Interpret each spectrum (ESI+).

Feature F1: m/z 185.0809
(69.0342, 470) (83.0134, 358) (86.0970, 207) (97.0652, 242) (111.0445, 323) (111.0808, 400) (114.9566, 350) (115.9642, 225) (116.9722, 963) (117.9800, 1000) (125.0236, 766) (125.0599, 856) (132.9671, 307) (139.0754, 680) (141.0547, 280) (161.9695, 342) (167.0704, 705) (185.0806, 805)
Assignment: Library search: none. No confident formula. Small ions: 141.0547 C7H9O3+, 125.0599 C7H9O2+, 125.0236 C6H5O3+, 111.0808 C7H11O+, 111.0445 C6H7O2+, 97.0652 C6H9O+, 83.0134 C4H3O2+. Eluted at 91 s.

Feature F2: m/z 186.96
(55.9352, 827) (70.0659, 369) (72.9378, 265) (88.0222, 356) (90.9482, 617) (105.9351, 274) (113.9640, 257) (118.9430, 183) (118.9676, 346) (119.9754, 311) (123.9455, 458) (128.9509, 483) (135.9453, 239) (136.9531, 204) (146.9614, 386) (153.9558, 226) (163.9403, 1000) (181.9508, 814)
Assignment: Likely inorganic or metal-containing ion. Eluted at 91 s.

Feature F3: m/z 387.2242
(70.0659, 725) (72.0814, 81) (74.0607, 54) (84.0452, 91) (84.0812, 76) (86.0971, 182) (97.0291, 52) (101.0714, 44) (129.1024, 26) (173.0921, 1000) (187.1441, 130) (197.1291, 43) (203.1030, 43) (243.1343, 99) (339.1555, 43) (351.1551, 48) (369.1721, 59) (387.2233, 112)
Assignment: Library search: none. No confident formula. Small ions: 173.0921 C7H13N2O3+, 97.0291 C5H5O2+, 86.0971 C5H12N+, 84.0812 C5H10N+. Eluted at 92 s.

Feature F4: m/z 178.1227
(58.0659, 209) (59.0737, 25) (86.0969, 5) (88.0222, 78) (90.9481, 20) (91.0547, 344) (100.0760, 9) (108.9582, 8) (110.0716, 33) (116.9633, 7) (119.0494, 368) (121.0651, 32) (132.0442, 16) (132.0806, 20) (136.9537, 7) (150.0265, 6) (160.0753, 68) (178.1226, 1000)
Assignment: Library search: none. No confident formula. Small ions: 132.0806 C9H10N+, 121.0651 C8H9O+, 110.0716 C5H8N3+, 91.0547 C7H7+. Eluted at 92 s.

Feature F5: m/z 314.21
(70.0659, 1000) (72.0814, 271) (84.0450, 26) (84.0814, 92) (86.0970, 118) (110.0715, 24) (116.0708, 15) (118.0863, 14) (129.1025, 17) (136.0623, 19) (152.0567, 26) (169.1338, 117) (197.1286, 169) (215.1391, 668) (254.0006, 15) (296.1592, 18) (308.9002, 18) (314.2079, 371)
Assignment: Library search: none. No confident formula. Small ions: 86.0970 C5H12N+, 84.0814 C5H10N+. Eluted at 94 s.

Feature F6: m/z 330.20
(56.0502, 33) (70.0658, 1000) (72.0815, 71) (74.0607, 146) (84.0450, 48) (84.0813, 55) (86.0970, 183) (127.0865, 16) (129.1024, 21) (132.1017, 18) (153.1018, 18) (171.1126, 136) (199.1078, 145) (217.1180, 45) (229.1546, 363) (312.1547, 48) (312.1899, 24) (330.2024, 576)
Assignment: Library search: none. No confident formula. Small ions: 86.0970 C5H12N+, 84.0813 C5H10N+. Eluted at 95 s.

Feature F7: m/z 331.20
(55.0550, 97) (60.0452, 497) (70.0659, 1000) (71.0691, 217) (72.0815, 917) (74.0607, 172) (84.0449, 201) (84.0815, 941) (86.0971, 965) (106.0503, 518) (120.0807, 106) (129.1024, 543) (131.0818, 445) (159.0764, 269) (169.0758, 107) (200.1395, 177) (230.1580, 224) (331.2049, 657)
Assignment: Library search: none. No confident formula. Small ions: 159.0764 C6H11N2O3+, 131.0818 C5H11N2O2+, 129.1024 C6H13N2O+, 120.0807 C8H10N+, 106.0503 C3H8NO3+, 86.0971 C5H12N+, 84.0449 C4H6NO+. Eluted at 98 s.

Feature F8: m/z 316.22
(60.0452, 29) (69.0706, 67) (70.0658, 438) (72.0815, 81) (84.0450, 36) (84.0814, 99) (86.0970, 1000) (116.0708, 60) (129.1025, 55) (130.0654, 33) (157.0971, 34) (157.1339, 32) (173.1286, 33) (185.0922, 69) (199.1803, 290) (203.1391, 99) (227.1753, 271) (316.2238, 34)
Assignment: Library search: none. No confident formula. Small ions: 116.0708 C5H10NO2+, 86.0970 C5H12N+, 84.0814 C5H10N+. Eluted at 99 s.

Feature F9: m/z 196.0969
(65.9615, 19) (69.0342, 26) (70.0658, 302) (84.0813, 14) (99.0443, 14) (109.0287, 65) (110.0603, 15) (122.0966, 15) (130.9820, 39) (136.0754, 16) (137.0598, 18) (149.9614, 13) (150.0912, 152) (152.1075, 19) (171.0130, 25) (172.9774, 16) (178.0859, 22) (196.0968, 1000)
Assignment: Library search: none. No confident formula. Small ions: 152.1075 C9H14NO+, 150.0912 C9H12NO+, 109.0287 C6H5O2+. Eluted at 100 s.

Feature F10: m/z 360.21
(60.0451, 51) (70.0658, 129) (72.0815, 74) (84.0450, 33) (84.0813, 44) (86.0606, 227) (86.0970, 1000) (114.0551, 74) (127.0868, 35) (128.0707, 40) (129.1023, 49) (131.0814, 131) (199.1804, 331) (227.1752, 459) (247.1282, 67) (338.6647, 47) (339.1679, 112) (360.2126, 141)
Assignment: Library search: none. No confident formula. Small ions: 131.0814 C5H11N2O2+, 114.0551 C5H8NO2+, 86.0970 C5H12N+, 86.0606 C4H8NO+. Eluted at 100 s.

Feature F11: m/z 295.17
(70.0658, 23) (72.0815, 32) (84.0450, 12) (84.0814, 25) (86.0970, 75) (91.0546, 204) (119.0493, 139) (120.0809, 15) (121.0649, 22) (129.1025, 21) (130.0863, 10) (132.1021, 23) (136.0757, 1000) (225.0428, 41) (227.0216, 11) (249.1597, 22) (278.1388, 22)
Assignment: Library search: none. No confident formula. Small ions: 91.0546 C7H7+, 86.0970 C5H12N+. Eluted at 101 s.

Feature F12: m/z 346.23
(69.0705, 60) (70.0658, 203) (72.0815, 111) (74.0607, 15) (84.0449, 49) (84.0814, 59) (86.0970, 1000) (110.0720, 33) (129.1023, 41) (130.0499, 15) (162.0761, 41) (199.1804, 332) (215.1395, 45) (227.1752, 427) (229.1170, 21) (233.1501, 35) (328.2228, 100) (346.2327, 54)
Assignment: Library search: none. No confident formula. Small ions: 86.0970 C5H12N+, 84.0814 C5H10N+. Eluted at 101 s.

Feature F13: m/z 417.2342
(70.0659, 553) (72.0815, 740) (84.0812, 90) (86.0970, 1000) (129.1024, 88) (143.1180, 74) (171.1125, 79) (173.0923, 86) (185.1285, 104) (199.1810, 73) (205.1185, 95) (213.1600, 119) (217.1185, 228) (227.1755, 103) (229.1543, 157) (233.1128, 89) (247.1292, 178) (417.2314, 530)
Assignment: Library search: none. No confident formula. Small ions: 173.0923 C7H13N2O3+, 143.1180 C7H15N2O+, 129.1024 C6H13N2O+, 86.0970 C5H12N+, 84.0812 C5H10N+. Eluted at 102 s.

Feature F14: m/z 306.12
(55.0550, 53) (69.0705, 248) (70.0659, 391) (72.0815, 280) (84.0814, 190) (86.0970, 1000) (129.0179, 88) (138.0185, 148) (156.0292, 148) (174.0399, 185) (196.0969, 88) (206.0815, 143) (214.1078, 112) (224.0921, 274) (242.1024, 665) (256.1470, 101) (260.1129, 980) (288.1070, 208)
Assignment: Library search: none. No confident formula. Small ions: 174.0399 C6H8NO5+, 156.0292 C6H6NO4+, 86.0970 C5H12N+, 84.0814 C5H10N+. Eluted at 102 s.

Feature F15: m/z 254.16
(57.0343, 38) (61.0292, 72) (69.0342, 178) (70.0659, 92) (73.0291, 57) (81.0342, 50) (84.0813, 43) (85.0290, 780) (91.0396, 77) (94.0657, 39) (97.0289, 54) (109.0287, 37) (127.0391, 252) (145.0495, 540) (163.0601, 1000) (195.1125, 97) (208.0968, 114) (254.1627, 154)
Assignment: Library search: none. No confident formula. Small ions: 91.0396 C3H7O3+. Eluted at 103 s.

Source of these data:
Organism: Botrytis cinerea
Mass spectrometer: Q Exactive Plus
Preparation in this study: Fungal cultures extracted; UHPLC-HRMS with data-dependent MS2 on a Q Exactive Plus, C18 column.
Method: UHPLC-HRMS ddMS2 C18 Q Exactive Plus
Title: environmental fungi dataset 01
